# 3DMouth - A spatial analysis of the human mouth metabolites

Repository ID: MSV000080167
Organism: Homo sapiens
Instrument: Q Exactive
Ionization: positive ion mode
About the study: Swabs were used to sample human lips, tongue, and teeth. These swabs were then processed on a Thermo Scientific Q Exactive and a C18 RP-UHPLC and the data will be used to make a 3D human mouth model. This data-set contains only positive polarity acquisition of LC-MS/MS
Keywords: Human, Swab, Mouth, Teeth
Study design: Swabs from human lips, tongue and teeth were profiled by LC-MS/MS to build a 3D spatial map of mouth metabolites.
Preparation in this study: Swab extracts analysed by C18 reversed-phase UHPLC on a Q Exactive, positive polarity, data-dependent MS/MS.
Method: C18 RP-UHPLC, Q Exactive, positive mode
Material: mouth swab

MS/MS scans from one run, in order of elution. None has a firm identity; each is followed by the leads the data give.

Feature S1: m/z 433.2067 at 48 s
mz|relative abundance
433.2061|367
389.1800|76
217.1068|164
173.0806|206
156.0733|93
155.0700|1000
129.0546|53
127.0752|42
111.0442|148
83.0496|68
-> [M+H]+ of C20H32O10; best candidate, uncertain: 1,4,7,14,17,20-hexaoxacyclohexacosane-8,13,21,26-tetrone, O=C1CCCCC(=O)OCCOCCOC(=O)CCCCC(=O)OCCOCCO1. Likely class: Carboxylic acids and derivatives. (p = 0.67).
Peak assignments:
83.0496 = C5H7O+
111.0442 = C6H7O2+
127.0752 = C7H11O2+
129.0546 = C6H9O3+
155.0700 = C8H11O3+
173.0806 = C8H13O4+
217.1068 = C10H17O5+
389.1800 = C18H29O9+ (C2H4O lost)
433.2061 = precursor
Candidates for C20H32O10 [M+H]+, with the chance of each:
0.67 1,4,7,14,17,20-hexaoxacyclohexacosane-8,13,21,26-tetrone, O=C1CCCCC(=O)OCCOCCOC(=O)CCCCC(=O)OCCOCCO1
0.33 none of these

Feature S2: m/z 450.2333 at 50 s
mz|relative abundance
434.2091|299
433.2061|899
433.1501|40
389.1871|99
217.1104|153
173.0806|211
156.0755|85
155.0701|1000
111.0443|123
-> [M+NH4]+ of C20H32O10, probably 1,4,7,14,17,20-hexaoxacyclohexacosane-8,13,21,26-tetrone, O=C1CCCCC(=O)OCCOCCOC(=O)CCCCC(=O)OCCOCCO1. (p = 0.74).
Peak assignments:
111.0443 = C6H7O2+
155.0701 = C8H11O3+
173.0806 = C8H13O4+
433.2061 = C20H33O10+ (NH3 lost)
Candidates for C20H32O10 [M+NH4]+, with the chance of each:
0.74 1,4,7,14,17,20-hexaoxacyclohexacosane-8,13,21,26-tetrone, O=C1CCCCC(=O)OCCOCCOC(=O)CCCCC(=O)OCCOCCO1
0.26 none of these

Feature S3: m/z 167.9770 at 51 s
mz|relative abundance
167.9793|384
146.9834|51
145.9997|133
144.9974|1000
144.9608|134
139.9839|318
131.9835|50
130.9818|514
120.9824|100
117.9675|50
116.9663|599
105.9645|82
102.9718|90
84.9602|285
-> Likely inorganic or metal-containing ion. (p = 0.80)

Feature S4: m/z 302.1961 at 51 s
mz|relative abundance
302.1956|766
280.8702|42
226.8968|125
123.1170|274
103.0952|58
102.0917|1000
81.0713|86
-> [M+H]+ of C15H27NO5; best candidate, uncertain: CC1(C)CC(OC(=O)CCC(=O)O)CC(C)(C)N1CCO. (p = 0.65).
Peak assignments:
81.0713 = C6H9+
102.0917 = C5H12NO+
123.1170 = C9H15+
302.1956 = precursor
Candidates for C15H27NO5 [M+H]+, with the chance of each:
0.65 CC1(C)CC(OC(=O)CCC(=O)O)CC(C)(C)N1CCO
0.05 CC1(C)CC(O)CC(C)(C)N1CCOC(=O)CCC(=O)O
0.04 CCON1C(C)(C)CC(OC(=O)CCC(=O)O)CC1(C)C
0.03 CC(O)N1C(C)(C)CC(OC(=O)CCC(=O)O)CC1(C)C
0.23 none of these

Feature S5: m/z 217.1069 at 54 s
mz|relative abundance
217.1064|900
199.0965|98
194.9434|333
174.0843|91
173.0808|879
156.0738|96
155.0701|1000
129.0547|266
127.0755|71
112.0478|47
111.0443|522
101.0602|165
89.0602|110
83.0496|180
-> Best ion formula, uncertain: C10H17O5+. (p = 0.86).
Peak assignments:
83.0496 = C5H7O+
89.0602 = C4H9O2+
101.0602 = C5H9O2+
111.0443 = C6H7O2+
127.0755 = C7H11O2+ (C3H6O3 lost)
129.0547 = C6H9O3+ (C4H8O2 lost)
155.0701 = C8H11O3+ (C2H6O2 lost)
173.0808 = C8H13O4+ (C2H4O lost)
199.0965 = C10H15O4+ (H2O lost)
217.1064 = precursor

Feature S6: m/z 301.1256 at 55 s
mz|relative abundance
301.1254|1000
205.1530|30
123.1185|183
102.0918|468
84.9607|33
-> C13H18N4NaO3+; most likely C13H18N4O3 as [M+Na]+. No structure assigned. Another ion of the same compound would help confirm this. (p = 0.81).
Peak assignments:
102.0918 = C5H12NO+
123.1185 = C9H15+
301.1254 = precursor

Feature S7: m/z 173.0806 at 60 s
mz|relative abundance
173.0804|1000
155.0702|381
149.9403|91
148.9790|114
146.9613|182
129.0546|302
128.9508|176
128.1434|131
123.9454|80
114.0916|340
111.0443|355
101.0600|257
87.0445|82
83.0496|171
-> Best ion formula, uncertain: C8H13O4+. (p = 0.81).
Peak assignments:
83.0496 = C5H7O+ (C3H6O3 lost)
87.0445 = C4H7O2+ (C4H6O2 lost)
101.0600 = C5H9O2+ (C3H4O2 lost)
111.0443 = C6H7O2+ (C2H6O2 lost)
129.0546 = C6H9O3+ (C2H4O lost)
155.0702 = C8H11O3+ (H2O lost)
173.0804 = precursor

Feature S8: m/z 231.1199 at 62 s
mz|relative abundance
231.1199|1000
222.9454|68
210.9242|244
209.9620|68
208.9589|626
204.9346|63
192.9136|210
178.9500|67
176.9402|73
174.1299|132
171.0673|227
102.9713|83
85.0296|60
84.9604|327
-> Best ion formula, uncertain: C9H20NaO5+. This scan alone may not settle the call. Some main peaks are unassigned, so the spectrum may be mixed.

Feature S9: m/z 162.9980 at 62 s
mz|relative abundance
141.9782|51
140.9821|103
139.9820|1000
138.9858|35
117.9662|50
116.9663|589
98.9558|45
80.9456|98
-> Likely inorganic or metal-containing ion. (p = 0.80)

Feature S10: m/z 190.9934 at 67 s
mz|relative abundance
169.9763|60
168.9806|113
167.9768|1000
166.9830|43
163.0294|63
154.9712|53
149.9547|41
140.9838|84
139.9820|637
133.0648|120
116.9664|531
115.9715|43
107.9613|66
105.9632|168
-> Likely inorganic or metal-containing ion. (p = 0.80)

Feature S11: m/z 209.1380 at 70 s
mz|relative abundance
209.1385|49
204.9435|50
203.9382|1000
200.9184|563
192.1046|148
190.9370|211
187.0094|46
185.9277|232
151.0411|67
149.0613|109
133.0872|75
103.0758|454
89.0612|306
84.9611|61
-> Ion formula C9H21O5+; adduct and structure open. Some main peaks are unassigned, so the spectrum may be mixed.

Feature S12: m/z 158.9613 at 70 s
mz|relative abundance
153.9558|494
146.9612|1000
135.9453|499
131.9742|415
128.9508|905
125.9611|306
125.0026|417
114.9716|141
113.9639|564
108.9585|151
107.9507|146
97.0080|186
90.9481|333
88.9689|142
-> Likely inorganic or metal-containing ion. (p = 0.80)

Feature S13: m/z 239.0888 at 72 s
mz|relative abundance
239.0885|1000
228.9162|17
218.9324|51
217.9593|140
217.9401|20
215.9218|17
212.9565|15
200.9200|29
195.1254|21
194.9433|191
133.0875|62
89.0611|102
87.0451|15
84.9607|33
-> Best ion formula, uncertain: C10H16NaO5+. Another ion of the same compound would help confirm this.

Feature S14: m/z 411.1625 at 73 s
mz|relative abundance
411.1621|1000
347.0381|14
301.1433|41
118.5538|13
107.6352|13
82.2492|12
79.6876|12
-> Best ion formula, uncertain: C18H28NaO9+. Another ion of the same compound would help confirm this.

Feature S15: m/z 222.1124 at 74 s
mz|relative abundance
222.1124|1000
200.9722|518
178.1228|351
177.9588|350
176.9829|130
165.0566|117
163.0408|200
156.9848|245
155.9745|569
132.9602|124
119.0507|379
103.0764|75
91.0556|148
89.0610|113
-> Ion formula C12H16NO3+; adduct and structure open.

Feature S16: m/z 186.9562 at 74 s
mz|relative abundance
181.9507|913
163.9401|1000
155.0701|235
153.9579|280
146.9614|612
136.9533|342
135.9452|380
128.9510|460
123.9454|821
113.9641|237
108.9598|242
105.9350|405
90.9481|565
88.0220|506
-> Likely inorganic or metal-containing ion. (p = 0.80)

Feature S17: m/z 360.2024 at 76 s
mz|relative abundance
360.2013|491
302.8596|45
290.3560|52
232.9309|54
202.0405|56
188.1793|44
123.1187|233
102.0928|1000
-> C17H30NO7+; most likely C17H29NO7 as [M+H]+. No structure assigned. This scan alone may not settle the call. (p = 0.86).
Peak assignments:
102.0928 = C5H12NO+
123.1187 = C9H15+
360.2013 = precursor
Candidates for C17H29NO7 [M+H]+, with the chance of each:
0.11 CC1(C)CC(OC(=O)CC(CC(=O)O)C(=O)O)CC(C)(C)N1CCO (in silico)
0.89 none of these

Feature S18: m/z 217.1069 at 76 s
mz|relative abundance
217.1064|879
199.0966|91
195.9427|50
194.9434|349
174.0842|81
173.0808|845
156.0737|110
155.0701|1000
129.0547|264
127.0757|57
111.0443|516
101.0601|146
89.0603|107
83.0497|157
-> Best ion formula, uncertain: C10H17O5+. (p = 0.86).
Peak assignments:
83.0497 = C5H7O+
89.0603 = C4H9O2+
101.0601 = C5H9O2+
111.0443 = C6H7O2+
127.0757 = C7H11O2+ (C3H6O3 lost)
129.0547 = C6H9O3+ (C4H8O2 lost)
155.0701 = C8H11O3+ (C2H6O2 lost)
173.0808 = C8H13O4+ (C2H4O lost)
199.0966 = C10H15O4+ (H2O lost)
217.1064 = precursor

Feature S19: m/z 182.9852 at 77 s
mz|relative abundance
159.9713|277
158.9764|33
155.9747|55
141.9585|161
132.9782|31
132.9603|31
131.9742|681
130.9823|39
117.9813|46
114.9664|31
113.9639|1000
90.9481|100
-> Likely inorganic or metal-containing ion. (p = 0.80)

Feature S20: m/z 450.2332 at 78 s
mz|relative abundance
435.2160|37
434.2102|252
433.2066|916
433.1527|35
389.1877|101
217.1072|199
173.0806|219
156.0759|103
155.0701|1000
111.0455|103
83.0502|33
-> [M+NH4]+ of C20H32O10, probably 1,4,7,14,17,20-hexaoxacyclohexacosane-8,13,21,26-tetrone, O=C1CCCCC(=O)OCCOCCOC(=O)CCCCC(=O)OCCOCCO1. (p = 0.74).
Peak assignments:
111.0455 = C6H7O2+
155.0701 = C8H11O3+
173.0806 = C8H13O4+
217.1072 = C10H17O5+
433.2066 = C20H33O10+ (NH3 lost)
Candidates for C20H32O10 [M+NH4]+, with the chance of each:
0.74 1,4,7,14,17,20-hexaoxacyclohexacosane-8,13,21,26-tetrone, O=C1CCCCC(=O)OCCOCCOC(=O)CCCCC(=O)OCCOCCO1
0.26 none of these

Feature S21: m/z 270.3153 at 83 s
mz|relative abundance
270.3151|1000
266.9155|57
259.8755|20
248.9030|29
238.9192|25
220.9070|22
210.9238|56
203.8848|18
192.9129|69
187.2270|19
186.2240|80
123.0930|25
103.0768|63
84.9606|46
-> Best ion formula, uncertain: C18H40N+.

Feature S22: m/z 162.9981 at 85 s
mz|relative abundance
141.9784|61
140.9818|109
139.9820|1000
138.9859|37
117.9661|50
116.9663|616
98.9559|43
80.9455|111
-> Likely inorganic or metal-containing ion. (p = 0.80)

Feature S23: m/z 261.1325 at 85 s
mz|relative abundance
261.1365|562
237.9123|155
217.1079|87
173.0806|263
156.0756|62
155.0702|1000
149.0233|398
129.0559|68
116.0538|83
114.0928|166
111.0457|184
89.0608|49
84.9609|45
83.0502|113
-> Probably not a sample metabolite as such: magnesium adduct ion, MgC12H19N3O2+. (p = 0.65)

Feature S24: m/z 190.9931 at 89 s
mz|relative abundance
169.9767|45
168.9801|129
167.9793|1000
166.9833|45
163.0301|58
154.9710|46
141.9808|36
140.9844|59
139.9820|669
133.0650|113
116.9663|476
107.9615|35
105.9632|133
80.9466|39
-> Likely inorganic or metal-containing ion. (p = 0.80)

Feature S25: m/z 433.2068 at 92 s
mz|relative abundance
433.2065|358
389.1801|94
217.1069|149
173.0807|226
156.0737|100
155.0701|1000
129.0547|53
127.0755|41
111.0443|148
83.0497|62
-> [M+H]+ of C20H32O10; best candidate, uncertain: 1,4,7,14,17,20-hexaoxacyclohexacosane-8,13,21,26-tetrone, O=C1CCCCC(=O)OCCOCCOC(=O)CCCCC(=O)OCCOCCO1. Likely class: Carboxylic acids and derivatives. (p = 0.67).
Peak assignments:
83.0497 = C5H7O+
111.0443 = C6H7O2+
127.0755 = C7H11O2+
129.0547 = C6H9O3+
155.0701 = C8H11O3+
173.0807 = C8H13O4+
217.1069 = C10H17O5+
389.1801 = C18H29O9+ (C2H4O lost)
433.2065 = precursor
Candidates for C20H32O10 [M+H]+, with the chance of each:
0.67 1,4,7,14,17,20-hexaoxacyclohexacosane-8,13,21,26-tetrone, O=C1CCCCC(=O)OCCOCCOC(=O)CCCCC(=O)OCCOCCO1
0.33 none of these

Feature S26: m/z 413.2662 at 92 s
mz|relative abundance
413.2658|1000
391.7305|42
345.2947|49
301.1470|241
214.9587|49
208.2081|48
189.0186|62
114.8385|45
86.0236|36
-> Best ion formula, uncertain: C24H38NaO4+.

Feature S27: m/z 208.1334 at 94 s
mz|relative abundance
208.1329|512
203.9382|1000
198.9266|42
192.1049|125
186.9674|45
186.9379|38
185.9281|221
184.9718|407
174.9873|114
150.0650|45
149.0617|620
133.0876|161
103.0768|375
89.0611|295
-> Best ion formula, uncertain: C12H18NO2+.

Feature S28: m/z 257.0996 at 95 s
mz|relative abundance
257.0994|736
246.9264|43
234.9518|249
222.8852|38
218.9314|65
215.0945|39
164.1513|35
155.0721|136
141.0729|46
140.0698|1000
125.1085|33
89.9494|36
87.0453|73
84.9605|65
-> Ion formula C10H18NaO6+; adduct and structure open. Another ion of the same compound would help confirm this. Some main peaks are unassigned, so the spectrum may be mixed.

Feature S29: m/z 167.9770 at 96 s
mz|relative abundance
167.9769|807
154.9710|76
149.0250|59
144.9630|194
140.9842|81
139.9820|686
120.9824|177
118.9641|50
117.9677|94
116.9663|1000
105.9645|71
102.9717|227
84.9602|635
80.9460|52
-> Likely inorganic or metal-containing ion. (p = 0.80)
